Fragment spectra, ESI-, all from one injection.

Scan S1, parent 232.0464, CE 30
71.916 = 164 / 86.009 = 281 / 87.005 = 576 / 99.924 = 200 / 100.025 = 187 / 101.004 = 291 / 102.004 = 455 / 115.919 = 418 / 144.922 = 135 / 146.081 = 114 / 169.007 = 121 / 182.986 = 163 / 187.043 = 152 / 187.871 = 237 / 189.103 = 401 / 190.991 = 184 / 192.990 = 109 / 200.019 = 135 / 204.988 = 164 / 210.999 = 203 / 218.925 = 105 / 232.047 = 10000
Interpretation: Neutral losses: CH4O to 200.019. Elutes at 13.2 min.

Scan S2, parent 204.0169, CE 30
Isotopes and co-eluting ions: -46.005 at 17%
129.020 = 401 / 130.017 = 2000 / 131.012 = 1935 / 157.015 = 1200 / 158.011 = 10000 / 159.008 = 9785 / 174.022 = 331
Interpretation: Neutral losses: CH2O2 to 158.011, C2H2O3 to 130.017. Elutes at 13.2 min.

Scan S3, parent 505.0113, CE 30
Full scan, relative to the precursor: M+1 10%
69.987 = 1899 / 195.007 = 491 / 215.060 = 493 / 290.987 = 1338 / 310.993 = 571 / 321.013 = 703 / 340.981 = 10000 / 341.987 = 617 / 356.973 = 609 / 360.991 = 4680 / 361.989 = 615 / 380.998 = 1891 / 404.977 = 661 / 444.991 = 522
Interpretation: Likely inorganic or metal-containing ion. This scan alone may not settle the call. Elutes at 13.2 min.

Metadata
Organism: Homo sapiens
Acquired on: Agilent 6545 QTOF
Sample metadata: extract: 80% methanol; genotype: control (empty vector); strain: MDA-MB-231; material: breast cancer cells; chromatography: Reversed phase; Agilent InfityLab Poroshell 120 SB-C18 (100 x 2.1mm, 2.7um)
Project: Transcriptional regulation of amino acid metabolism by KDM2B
